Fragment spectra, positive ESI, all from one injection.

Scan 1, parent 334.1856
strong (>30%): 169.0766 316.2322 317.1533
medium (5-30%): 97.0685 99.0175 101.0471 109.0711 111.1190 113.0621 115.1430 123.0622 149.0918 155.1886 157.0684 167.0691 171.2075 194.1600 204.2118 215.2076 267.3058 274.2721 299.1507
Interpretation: The ion is C15H28NO7+. A better scan would help confirm this. Much of the strong signal is not assigned to this ion. RT = 8.9 min

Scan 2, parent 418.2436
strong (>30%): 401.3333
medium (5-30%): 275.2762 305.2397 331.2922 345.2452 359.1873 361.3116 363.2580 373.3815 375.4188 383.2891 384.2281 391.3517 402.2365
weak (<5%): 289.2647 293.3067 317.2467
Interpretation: Ion formula probably C20H36NO8+. A better scan would help confirm this. Much of the strong signal is not assigned to this ion. RT = 8.6 min

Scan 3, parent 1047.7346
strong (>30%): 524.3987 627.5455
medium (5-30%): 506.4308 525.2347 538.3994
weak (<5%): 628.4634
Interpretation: The ion is C52H109N2O14P2+. A better scan would help confirm this. Much of the strong signal is not assigned to this ion. RT = 9.1 min

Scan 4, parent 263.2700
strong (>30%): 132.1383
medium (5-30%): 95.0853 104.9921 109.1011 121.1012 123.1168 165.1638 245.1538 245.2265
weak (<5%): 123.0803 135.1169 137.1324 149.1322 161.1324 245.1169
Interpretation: Ion formula probably C14H35N2O2+. Confidence 0.74. RT = 8.6 min.
Fragment ions: 137.1324 C10H17+ loss of C4H18N2O2; 135.1169 C10H15+ loss of C4H20N2O2; 132.1383 C7H18NO+ loss of C7H17NO; 123.1168 C9H15+ loss of C5H20N2O2; 121.1012 C9H13+ loss of C5H22N2O2; 109.1011 C8H13+ loss of C6H22N2O2; 95.0853 C7H11+ loss of C7H24N2O2

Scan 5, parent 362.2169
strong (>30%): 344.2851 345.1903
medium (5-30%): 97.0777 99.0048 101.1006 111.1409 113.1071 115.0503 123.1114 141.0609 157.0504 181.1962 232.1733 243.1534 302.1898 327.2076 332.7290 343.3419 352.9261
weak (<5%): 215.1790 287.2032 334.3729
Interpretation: Likely formula C17H28O7 ([M+NH4]+, ion C17H32NO7+). A better scan would help confirm this. Confidence 0.75. RT = 9.1 min.
Fragment ions: 345.1903 C17H29O7+ loss of NH3; 215.1790 C16H23+ loss of CH9NO7; 157.0504 C7H9O4+

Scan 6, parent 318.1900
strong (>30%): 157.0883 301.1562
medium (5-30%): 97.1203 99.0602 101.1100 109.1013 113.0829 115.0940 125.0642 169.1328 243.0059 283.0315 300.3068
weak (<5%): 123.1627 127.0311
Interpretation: The ion is C15H28NO6+. A better scan would help confirm this. Much of the strong signal is not assigned to this ion. RT = 9.8 min

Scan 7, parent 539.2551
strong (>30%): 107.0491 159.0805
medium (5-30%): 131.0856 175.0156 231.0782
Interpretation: Candidate ion formulas, none certain: C31H40O6P+ 0.55. If right, neutral C31H39O6P, [M+H]+. Under C31H40O6P+: peaks explained: 231.0782 C10H16O4P+, 175.0156 C6H8O4P+, 159.0805 C11H11O+, 131.0856 C10H11+, 107.0491 C7H7O+. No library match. RT = 8.9 min

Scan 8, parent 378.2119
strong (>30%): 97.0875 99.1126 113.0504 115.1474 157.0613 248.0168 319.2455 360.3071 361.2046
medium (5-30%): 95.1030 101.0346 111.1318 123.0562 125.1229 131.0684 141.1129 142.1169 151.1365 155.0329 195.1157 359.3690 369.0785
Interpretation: Fragments with one fitting formula: 141.1129 C6H13N4+, 115.1474 C8H19+, 101.0346 C3H5N2O2+. No confident formula. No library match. RT = 8.5 min

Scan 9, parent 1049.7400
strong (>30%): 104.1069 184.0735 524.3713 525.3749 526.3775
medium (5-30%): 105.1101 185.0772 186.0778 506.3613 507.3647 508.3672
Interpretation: The ion is C52H109N2O14P2+. What was isolated is the M+2 isotope of that ion. Confidence 0.94. RT = 9.2 min

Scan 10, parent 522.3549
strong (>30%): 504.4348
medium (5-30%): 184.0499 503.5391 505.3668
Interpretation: The ion is C26H53NO7P+. A better scan would help confirm this. Much of the strong signal is not assigned to this ion. RT = 8.4 min

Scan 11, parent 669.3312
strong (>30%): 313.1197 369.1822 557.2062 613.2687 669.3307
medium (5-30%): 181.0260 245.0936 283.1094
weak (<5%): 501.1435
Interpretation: Precursor loses C4H8 to 613.2687. Candidate ion formulas, none certain: C34H55O9P2+ 0.15. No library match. RT = 8.9 min

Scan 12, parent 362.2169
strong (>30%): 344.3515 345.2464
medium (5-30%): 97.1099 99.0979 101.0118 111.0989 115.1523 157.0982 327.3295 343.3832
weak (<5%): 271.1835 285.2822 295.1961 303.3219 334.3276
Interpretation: The ion is C17H32NO7+. A better scan would help confirm this. RT = 8.7 min

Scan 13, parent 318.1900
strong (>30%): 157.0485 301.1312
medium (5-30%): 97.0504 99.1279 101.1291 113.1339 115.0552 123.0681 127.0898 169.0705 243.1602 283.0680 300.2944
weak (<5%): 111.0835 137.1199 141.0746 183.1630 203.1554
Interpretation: The ion is C15H28NO6+. A better scan would help confirm this. Much of the strong signal is not assigned to this ion. RT = 8.8 min

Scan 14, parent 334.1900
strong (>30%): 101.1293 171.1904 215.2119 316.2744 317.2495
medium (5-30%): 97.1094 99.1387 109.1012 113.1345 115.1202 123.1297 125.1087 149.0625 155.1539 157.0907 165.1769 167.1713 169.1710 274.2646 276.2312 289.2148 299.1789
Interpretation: Fragments with one fitting formula: 155.1539 C9H19N2+, 109.1012 C8H13+. No confident formula. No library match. RT = 9.3 min

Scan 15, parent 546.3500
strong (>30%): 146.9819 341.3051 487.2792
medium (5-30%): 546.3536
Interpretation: Probably LPC 18:0, C26H54NO7P, as [M+Na]+. Confidence 0.74. RT = 8.8 min.
Fragment ions: 546.3536 C26H54NNaO7P+ (precursor); 487.2792 C23H45NaO7P+ loss of C3H9N; 341.3051 C21H41O3+; 146.9819 C2H5NaO4P+

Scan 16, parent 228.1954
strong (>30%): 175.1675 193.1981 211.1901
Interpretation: Ion formula probably C13H26NO2+. A better scan would help confirm this. Much of the strong signal is not assigned to this ion. RT = 9.9 min

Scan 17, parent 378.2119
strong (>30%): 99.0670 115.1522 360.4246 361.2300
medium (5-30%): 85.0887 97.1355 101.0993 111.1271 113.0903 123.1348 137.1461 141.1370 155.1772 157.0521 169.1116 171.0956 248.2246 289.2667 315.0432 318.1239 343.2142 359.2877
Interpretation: Ion formula probably C17H32NO8+. A better scan would help confirm this. RT = 9.7 min

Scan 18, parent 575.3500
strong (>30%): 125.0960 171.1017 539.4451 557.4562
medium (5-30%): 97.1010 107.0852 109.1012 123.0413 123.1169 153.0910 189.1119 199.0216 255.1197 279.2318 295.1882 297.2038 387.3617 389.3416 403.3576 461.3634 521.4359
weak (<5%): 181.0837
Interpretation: Fragments with one fitting formula: 171.1017 C9H15O3+, 153.0910 C9H13O2+, 125.0960 C8H13O+, 123.1169 C9H15+, 109.1012 C8H13+, 107.0852 C8H11+, 97.1010 C7H13+. No confident formula. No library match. RT = 9.6 min

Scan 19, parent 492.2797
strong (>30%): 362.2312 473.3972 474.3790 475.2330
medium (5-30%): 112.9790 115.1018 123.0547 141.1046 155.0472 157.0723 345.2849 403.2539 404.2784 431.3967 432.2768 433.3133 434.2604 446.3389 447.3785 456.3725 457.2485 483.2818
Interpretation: The ion is C23H42NO10+. A better scan would help confirm this. RT = 8.6 min

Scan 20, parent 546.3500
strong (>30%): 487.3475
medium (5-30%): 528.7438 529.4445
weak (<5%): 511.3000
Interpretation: Ion formula probably C26H54NNaO7P+. A better scan would help confirm this. RT = 9.3 min

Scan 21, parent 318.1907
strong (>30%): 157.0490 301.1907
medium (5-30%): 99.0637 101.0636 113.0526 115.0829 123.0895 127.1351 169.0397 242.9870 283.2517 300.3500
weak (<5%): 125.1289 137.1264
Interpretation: The ion is C15H28NO6+. A better scan would help confirm this. RT = 8.3 min

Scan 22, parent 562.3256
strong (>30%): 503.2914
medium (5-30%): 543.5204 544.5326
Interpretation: The ion is C26H54KNO7P+. A better scan would help confirm this. RT = 9.2 min

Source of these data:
MS platform: LTQ Velos ETD
Preparation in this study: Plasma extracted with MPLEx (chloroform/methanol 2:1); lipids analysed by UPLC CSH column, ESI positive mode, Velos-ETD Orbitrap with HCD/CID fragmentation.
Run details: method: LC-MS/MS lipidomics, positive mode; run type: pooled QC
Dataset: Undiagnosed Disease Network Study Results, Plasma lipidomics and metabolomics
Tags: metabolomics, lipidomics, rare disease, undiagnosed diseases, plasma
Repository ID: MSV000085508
